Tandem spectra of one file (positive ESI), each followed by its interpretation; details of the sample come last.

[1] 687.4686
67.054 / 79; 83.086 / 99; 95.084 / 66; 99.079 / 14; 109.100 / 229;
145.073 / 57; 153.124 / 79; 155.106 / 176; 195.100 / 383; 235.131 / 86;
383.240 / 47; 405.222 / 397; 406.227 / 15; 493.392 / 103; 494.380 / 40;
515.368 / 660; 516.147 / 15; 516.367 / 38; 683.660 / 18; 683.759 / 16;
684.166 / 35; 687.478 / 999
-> By mass alone: 83.086 C6H11+, 67.054 C5H7+. Eluted at 13.0 min.

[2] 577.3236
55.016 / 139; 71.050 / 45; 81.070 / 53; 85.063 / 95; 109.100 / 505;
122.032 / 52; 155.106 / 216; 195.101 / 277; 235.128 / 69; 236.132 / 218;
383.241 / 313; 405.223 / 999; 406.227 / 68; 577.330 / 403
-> By mass alone: 109.100 C8H13+, 81.070 C6H9+. Eluted at 13.0 min.

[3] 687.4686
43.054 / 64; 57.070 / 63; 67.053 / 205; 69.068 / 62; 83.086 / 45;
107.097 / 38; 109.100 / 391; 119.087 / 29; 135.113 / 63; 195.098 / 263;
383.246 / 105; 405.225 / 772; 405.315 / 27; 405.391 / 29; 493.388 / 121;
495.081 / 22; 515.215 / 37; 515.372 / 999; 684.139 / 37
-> By mass alone: 67.053 C5H7+, 57.070 C4H9+, 43.054 C3H7+. Eluted at 13.0 min.

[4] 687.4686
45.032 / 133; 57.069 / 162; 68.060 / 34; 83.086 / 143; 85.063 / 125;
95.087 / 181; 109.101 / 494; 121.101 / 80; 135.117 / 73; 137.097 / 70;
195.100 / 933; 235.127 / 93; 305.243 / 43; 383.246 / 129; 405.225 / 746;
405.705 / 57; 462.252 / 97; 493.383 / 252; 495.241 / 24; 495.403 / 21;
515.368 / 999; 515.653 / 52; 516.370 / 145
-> By mass alone: 135.117 C10H15+, 121.101 C9H13+, 109.101 C8H13+, 83.086 C6H11+, 57.069 C4H9+. Eluted at 13.0 min.

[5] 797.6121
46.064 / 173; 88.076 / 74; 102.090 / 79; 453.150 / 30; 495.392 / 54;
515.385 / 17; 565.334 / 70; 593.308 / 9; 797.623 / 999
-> By mass alone: 88.076 C4H10NO+, 46.064 C2H8N+. Eluted at 13.1 min.

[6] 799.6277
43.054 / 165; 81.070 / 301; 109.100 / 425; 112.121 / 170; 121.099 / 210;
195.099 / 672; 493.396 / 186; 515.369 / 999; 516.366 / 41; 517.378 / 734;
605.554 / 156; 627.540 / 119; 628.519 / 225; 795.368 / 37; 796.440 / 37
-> By mass alone: 81.070 C6H9+, 43.054 C3H7+. Eluted at 13.1 min.

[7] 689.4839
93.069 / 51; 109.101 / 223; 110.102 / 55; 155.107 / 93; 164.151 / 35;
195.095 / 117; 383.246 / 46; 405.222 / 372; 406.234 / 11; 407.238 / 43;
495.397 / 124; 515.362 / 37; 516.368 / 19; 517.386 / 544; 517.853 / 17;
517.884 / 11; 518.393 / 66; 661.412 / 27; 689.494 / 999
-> By mass alone: 109.101 C8H13+, 93.069 C7H9+. Eluted at 13.1 min.

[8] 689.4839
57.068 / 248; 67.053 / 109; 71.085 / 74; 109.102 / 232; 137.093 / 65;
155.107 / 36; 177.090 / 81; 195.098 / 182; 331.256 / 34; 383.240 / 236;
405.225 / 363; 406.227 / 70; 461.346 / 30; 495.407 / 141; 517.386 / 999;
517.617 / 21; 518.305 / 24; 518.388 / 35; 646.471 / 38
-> By mass alone: 109.102 C8H13+, 71.085 C5H11+. Eluted at 13.1 min.

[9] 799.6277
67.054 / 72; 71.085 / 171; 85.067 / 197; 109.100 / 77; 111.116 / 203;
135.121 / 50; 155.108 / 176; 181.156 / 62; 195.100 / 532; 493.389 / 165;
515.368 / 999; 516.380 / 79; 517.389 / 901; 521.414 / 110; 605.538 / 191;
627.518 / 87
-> By mass alone: 111.116 C8H15+, 71.085 C5H11+, 67.054 C5H7+. Eluted at 13.1 min.

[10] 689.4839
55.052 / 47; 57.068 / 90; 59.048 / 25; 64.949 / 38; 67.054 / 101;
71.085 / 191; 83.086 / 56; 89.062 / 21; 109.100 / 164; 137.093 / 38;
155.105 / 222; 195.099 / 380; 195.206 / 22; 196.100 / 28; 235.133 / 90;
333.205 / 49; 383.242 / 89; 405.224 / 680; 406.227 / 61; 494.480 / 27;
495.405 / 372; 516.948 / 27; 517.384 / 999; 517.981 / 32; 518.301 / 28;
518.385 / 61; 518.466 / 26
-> By mass alone: 83.086 C6H11+, 71.085 C5H11+, 67.054 C5H7+. Eluted at 13.2 min.

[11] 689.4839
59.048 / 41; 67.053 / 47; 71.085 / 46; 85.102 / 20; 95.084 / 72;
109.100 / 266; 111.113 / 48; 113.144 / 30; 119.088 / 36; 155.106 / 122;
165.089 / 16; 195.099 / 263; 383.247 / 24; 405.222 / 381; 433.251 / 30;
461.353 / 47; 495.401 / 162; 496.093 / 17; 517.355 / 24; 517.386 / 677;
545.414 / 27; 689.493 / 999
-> By mass alone: 109.100 C8H13+, 71.085 C5H11+, 59.048 C3H7O+. Eluted at 13.2 min.

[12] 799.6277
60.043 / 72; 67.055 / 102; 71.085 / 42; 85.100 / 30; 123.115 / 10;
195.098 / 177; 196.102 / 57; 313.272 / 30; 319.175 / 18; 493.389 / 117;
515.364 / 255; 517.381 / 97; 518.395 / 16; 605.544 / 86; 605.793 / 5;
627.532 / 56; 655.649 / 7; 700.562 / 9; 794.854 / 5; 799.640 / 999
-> By mass alone: 85.100 C6H13+, 71.085 C5H11+, 67.055 C5H7+. Eluted at 13.3 min.

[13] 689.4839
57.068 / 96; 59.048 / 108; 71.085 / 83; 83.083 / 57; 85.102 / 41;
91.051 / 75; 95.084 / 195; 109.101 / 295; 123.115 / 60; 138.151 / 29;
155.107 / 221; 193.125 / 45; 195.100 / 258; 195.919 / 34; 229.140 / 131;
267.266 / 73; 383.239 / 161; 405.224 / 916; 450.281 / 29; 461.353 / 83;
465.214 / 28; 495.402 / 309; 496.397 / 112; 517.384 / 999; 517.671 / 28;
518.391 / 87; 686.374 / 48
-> By mass alone: 155.107 C9H15O2+, 109.101 C8H13+, 71.085 C5H11+, 59.048 C3H7O+. Eluted at 13.3 min.

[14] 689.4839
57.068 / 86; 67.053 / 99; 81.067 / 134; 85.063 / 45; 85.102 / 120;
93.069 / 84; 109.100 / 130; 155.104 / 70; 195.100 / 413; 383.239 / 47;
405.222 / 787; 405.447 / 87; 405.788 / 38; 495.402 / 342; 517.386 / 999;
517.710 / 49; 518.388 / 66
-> By mass alone: 109.100 C8H13+, 93.069 C7H9+. Eluted at 13.3 min.

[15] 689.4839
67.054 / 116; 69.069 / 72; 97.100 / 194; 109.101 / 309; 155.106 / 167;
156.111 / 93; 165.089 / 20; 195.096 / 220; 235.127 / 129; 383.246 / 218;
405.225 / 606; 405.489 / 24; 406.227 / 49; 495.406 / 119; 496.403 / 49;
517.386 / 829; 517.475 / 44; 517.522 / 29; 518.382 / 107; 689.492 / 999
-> By mass alone: 109.101 C8H13+, 97.100 C7H13+, 69.069 C5H9+, 67.054 C5H7+. Eluted at 13.4 min.

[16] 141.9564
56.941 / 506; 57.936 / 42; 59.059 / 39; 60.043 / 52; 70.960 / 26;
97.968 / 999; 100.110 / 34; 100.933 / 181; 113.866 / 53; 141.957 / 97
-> Likely inorganic or metal-containing ion. Eluted at 13.4 min.

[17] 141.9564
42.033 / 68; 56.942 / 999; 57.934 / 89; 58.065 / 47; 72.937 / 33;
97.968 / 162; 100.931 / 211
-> Likely inorganic or metal-containing ion. Eluted at 13.4 min.

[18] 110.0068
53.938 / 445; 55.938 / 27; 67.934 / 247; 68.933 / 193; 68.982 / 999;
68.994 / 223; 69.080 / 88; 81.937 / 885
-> Likely inorganic or metal-containing ion. Eluted at 13.4 min.

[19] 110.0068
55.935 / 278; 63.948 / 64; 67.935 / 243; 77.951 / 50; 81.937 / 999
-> Likely inorganic or metal-containing ion. A better scan would help confirm this. Eluted at 13.4 min.

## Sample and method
Source: Penicillium atrosanguineum
Instrument: 6545 Q-TOF LC/MS
Preparation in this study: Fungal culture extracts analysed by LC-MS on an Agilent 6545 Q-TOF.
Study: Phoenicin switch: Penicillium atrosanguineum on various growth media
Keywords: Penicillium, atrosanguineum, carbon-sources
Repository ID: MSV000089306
